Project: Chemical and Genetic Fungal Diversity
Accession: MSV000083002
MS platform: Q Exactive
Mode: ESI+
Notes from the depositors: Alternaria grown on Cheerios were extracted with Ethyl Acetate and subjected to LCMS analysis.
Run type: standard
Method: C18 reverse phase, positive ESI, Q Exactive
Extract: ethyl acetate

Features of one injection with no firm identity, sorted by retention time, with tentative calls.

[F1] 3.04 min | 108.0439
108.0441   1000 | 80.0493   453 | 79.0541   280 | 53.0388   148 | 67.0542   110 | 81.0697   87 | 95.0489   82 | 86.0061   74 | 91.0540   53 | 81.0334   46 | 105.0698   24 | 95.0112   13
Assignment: The ion is C6H6NO+. May be an in-source fragment.

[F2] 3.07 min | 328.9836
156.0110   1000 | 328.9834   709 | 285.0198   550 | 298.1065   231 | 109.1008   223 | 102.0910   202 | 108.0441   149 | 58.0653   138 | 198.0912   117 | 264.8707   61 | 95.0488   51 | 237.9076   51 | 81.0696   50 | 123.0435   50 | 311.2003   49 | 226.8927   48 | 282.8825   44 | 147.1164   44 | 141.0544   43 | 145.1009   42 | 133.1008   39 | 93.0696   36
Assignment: Low-mass fragments fit 109.1008 C8H13+, 108.0441 C6H6NO+, 102.0910 C5H12NO+, 95.0488 C6H7O+, 81.0696 C6H9+, 58.0653 C3H8N+. No formula scored well. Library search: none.

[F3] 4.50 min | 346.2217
135.0802   1000 (C9H11O+) | 89.0595   529 (C4H9O2+) | 179.1063   329 (C11H15O2+) | 133.0858   317 (C6H13O3+) | 329.1938   211 (C17H29O6+ (loss of NH3)) | 107.0853   154 (C8H11+) | 123.0436   139 (C7H7O2+) | 109.1011   131 (C8H13+) | 223.1325   116 | 161.0958   101 (C11H13O+) | 95.0491   97 (C6H7O+) | 300.0850   90 | 95.0853   73 (C7H11+) | 318.0971   73 | 189.1634   68 (C14H21+) | 121.1008   63 (C9H13+) | 136.0839   57 | 141.0544   39 | 145.1010   39 | 81.0697   38 | 177.1117   36 | 119.0853   36
Assignment: [M+NH4]+ of C17H28O6; a weak lead is Cc1ccc(OCCOCCOCCOCCOCCO)cc1 or something close to it.
Ranked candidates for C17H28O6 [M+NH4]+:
33% Cc1ccc(OCCOCCOCCOCCOCCO)cc1
4% Cc1cccc(OCCOCCOCCOCCOCCO)c1 (in silico)
3% Cc1ccccc1OCCOCCOCCOCCOCCO (in silico)
60% not listed

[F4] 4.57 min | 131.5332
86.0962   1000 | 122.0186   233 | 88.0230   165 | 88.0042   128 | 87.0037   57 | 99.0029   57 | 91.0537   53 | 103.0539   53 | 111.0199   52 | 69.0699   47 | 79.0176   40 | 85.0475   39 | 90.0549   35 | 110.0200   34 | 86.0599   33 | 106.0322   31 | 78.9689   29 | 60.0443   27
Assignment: No formula scored well. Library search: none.

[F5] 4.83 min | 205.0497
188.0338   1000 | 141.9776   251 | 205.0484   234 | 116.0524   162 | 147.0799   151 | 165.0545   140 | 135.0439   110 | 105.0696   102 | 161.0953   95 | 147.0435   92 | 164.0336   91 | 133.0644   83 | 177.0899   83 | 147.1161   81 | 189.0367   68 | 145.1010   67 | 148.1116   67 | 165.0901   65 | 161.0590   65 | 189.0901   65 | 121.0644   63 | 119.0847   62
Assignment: Reads as calcium adduct ion (CaC5H13N2O4+).

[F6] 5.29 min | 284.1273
284.1276   1000 (C17H18NO3+ precursor) | 266.1169   255 (C17H16NO2+ (loss of H2O)) | 156.0112   85 | 242.0751   74 | 95.0854   34 (C7H11+) | 143.0855   33 (C11H11+) | 81.0695   29 (C6H9+) | 108.0441   28 (C6H6NO+) | 177.0886   28 | 117.0699   17 (C9H9+) | 71.0854   17 (C5H11+) | 69.0697   17 (C5H9+) | 89.0595   16 | 57.0701   15 (C4H9+) | 260.0866   15 | 109.1007   14 (C8H13+) | 107.0850   14 (C8H11+) | 242.1164   13 (C15H16NO2+ (loss of C2H2O)) | 240.2324   13 | 267.1212   12 | 67.0542   12 (C5H7+) | 135.1168   12
Assignment: C17H18NO3+; most likely C17H17NO3 as [M+H]+. No structure assigned.
Ranked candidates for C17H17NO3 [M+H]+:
44% Coumarin 334, CC(=O)c1cc2cc3c4c(c2oc1=O)CCCN4CCC3
3% Azanthromicin A, Cc1cc2c(c(C)n1)C(=O)c1c(ccc(C)c1O)C2(C)O
53% not listed

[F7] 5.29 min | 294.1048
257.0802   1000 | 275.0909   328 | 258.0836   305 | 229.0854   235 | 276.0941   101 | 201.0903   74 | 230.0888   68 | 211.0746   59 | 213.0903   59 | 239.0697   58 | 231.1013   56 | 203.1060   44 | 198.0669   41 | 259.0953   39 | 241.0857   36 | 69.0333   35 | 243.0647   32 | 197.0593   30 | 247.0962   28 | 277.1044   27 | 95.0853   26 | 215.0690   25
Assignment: [M+H]+ of C15H16O6; a weak lead is Altenuene, COc1cc(O)c2c(c1)C1=CC(O)C(O)CC1(C)OC2=O or something close to it. What was isolated is the M+1 isotope of that ion.

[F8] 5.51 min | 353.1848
268.0960   1000 (C16H14NO3+ (piece *C(=O)c1cc2cc3c4c(c2oc1=O)CCCN4CCC3)) | 286.1065   467 | 333.1109   225 | 319.0952   116 | 269.0995   111 | 353.1847   89 (C21H25N2O3+ precursor) | 305.0797   79 | 342.1161   66 | 316.0845   51 | 287.1099   51 | 328.1009   46 | 314.0852   44
Assignment: [M+H]+ of C21H24N2O3, probably O=C(c1cc2cc3c4c(c2oc1=O)CCCN4CCC3)N1CCCCC1. Class: Coumarins and derivatives.
Ranked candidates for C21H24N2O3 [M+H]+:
72% O=C(c1cc2cc3c4c(c2oc1=O)CCCN4CCC3)N1CCCCC1
28% not listed

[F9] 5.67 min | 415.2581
102.1276   1000 (C6H16N+) | 58.0653   212 (C3H8N+) | 214.1068   107 (C10H16NO4+) | 312.1695   106 | 200.0916   90 (C9H14NO4+) | 268.0960   89 | 256.1808   77 | 398.2685   75 | 119.0850   74 (C9H11+) | 103.0613   68 | 103.1311   45 | 171.1490   43 (C9H19N2O+) | 286.1066   36 | 168.1016   22
Assignment: Best ion formula, uncertain: C24H35N2O4+. Another ion of the same compound would help confirm this.

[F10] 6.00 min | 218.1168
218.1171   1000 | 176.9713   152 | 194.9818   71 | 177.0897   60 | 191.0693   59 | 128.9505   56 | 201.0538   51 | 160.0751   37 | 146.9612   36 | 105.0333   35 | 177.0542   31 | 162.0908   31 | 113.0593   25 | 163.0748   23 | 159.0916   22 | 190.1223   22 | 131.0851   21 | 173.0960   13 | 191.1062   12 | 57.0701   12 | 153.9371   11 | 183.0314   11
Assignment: Best ion formula, uncertain: C13H16NO2+. This spectrum alone may not be enough to confirm it.

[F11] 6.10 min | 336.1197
336.1198   1000 (C18H19NNaO4+ precursor) | 229.9598   78 | 257.0802   75 (C15H13O4+ (loss of C3H6NNa)) | 272.0795   48 | 313.0689   46 | 196.1117   38 (C14H14N+) | 123.0437   34 (C7H7O2+) | 81.0698   32 (C6H9+) | 295.0601   31 | 294.0614   30 | 163.1114   29 (C11H15O+) | 271.0464   28 | 95.0855   27 (C7H11+) | 95.0489   18 (C6H7O+) | 293.1703   17 | 182.0813   17 (C9H12NO3+) | 267.1373   16 (C18H19O2+ (loss of NNaO2)) | 180.1016   16 (C10H14NO2+) | 134.0958   16 (C9H12N+) | 308.0905   13 | 285.1481   13 | 289.0566   13
Assignment: Best ion formula, uncertain: C18H19NNaO4+.

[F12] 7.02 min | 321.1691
321.1684   1000 (C18H25O5+ precursor) | 163.1113   823 (C11H15O+) | 303.1580   812 (C18H23O4+ (loss of H2O)) | 257.0805   764 | 285.1477   738 (C18H21O3+ (loss of 2 H2O)) | 181.1218   514 (C11H17O2+) | 123.0439   462 (C7H7O2+) | 267.1366   454 (C18H19O2+ (loss of 3 H2O)) | 121.1010   434 (C9H13+) | 145.1007   416 (C11H13+) | 161.0956   325 (C11H13O+) | 257.1525   305 (C17H21O2+ (loss of CH2O2 + H2O)) | 95.0490   260 (C6H7O+) | 239.0698   234 | 141.0544   225 (C7H9O3+) | 81.0697   190 (C6H9+) | 179.1061   116 (C11H15O2+) | 275.0910   114 | 279.1773   114 | 239.1417   111 (C17H19O+ (loss of CH6O4)) | 97.0648   109 (C6H9O+) | 175.1115   107 (C12H15O+)
Assignment: C18H25O5+; most likely C18H24O5 as [M+H]+. No structure assigned.

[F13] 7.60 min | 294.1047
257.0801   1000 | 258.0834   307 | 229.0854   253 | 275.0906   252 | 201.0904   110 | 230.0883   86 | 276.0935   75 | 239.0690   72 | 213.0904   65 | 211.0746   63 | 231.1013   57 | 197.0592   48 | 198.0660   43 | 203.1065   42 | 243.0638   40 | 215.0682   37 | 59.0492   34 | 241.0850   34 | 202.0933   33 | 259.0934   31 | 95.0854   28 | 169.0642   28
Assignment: [M+H]+ of C15H16O6; a weak lead is Altenuene, COc1cc(O)c2c(c1)C1=CC(O)C(O)CC1(C)OC2=O or something close to it. What was isolated is the M+1 isotope of that ion.

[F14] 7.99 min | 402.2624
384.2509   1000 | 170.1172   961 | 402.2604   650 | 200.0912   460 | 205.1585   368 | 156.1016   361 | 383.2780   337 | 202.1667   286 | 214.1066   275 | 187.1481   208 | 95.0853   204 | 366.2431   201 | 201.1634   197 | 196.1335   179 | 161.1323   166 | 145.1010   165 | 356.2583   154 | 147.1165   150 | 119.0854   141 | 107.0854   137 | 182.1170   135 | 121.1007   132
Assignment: Neutral losses: H2O to 384.2509, CH2O2 to 356.2583. Low-mass fragments fit 170.1172 C9H16NO2+, 161.1323 C12H17+, 156.1016 C8H14NO2+, 147.1165 C11H15+, 145.1010 C11H13+, 121.1007 C9H13+, 119.0854 C9H11+, 107.0854 C8H11+, 95.0853 C7H11+. No formula scored well. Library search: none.

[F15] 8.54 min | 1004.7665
306.2783   1000 (C20H36NO+) | 307.2816   324 | 308.2937   286 (C20H38NO+) | 601.5172   165 (C39H69O4+) | 81.0697   136 (C6H9+) | 95.0853   130 (C7H11+) | 600.5086   81 (C35H71NO4P+) | 599.4991   74 | 109.1009   49 (C8H13+) | 83.0853   48 (C6H11+) | 602.5209   40 | 309.2968   37 | 79.0542   36 | 107.0851   34 | 123.1166   34 | 135.1167   32 | 93.0696   31 | 121.1007   31 | 97.1011   29
Assignment: C59H107NO9P+; most likely C59H106NO9P as [M+H]+. No structure assigned. Class: Glycerophospholipids.
Ranked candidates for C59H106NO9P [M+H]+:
30% CCCCCC=CCC=CCCCCCCCC(=O)NCCOP(=O)(O)OCC(COC(=O)CCCCCCCC=CCCCCCCCC)OC(=O)CCCCCCCC=CCC=CCCCCC
70% not listed

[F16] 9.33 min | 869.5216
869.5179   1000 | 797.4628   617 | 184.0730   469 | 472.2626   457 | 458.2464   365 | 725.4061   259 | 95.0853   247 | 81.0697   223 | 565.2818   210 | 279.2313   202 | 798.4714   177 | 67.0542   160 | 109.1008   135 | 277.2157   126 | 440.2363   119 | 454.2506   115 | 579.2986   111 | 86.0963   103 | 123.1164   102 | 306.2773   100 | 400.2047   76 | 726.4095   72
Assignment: Low-mass fragments fit 123.1164 C9H15+, 109.1008 C8H13+, 95.0853 C7H11+, 86.0963 C5H12N+, 81.0697 C6H9+, 67.0542 C5H7+. No formula scored well. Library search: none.

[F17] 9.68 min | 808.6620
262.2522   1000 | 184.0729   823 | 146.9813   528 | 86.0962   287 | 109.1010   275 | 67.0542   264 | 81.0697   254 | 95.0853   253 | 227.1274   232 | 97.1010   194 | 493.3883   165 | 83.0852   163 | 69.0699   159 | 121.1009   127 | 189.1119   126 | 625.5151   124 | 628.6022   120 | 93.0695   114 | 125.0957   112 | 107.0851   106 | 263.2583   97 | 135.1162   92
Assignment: Low-mass fragments fit 135.1162 C10H15+, 125.0957 C8H13O+, 121.1009 C9H13+, 109.1010 C8H13+, 107.0851 C8H11+, 97.1010 C7H13+, 95.0853 C7H11+, 93.0695 C7H9+, 86.0962 C5H12N+, 83.0852 C6H11+, 81.0697 C6H9+, 69.0699 C5H9+, 67.0542 C5H7+. No formula scored well. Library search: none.

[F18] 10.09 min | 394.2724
394.2729   1000 (C26H36NO2+ precursor) | 182.1172   908 (C10H16NO2+) | 213.1632   256 (C16H21+) | 225.1633   189 (C17H21+) | 143.0853   140 (C11H11+) | 170.1171   115 (C9H16NO2+) | 183.1205   58 | 196.1331   46 (C11H18NO2+) | 199.1474   40 (C15H19+) | 265.1577   36 | 168.1017   35 | 155.0852   34 | 57.0701   31 | 157.1009   31 | 126.0546   30 | 268.1814   29 | 363.2300   27 | 95.0854   27 | 267.1733   26 | 337.2026   25 | 338.2104   24 | 214.1659   23
Assignment: Best ion formula, uncertain: C26H36NO2+.

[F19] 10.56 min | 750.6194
95.0854   1000 (C7H11+) | 477.3567   450 (C29H49O5+) | 453.3574   273 (C27H49O5+) | 81.0697   263 (C6H9+) | 67.0543   211 (C5H7+) | 575.5031   166 (C37H67O4+) | 109.1012   158 (C8H13+) | 71.0855   157 (C5H11+) | 159.1010   154 (C8H15O3+) | 57.0701   144 (C4H9+) | 83.0855   108 (C6H11+) | 123.1167   103 (C9H15+) | 69.0699   85 (C5H9+) | 85.1011   77 (C6H13+) | 93.0697   76 (C7H9+) | 163.0392   74 (C9H7O3+) | 107.0856   67 (C8H11+) | 79.0541   65 (C6H7+) | 478.3626   64 | 97.1011   64 (C7H13+) | 263.2364   38 | 121.1006   36
Assignment: Best ion formula, uncertain: C45H84NO7+.

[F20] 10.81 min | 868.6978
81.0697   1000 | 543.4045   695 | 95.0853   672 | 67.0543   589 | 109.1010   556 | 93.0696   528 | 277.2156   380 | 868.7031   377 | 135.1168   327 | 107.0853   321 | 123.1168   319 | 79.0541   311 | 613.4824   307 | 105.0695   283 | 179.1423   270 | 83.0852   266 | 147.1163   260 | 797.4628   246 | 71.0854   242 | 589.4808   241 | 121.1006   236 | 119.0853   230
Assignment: Low-mass fragments fit 147.1163 C11H15+, 135.1168 C10H15+, 123.1168 C9H15+, 121.1006 C9H13+, 119.0853 C9H11+, 109.1010 C8H13+, 107.0853 C8H11+, 105.0695 C8H9+, 95.0853 C7H11+, 93.0696 C7H9+, 83.0852 C6H11+, 81.0697 C6H9+, 79.0541 C6H7+, 71.0854 C5H11+, 67.0543 C5H7+. No formula scored well. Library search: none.
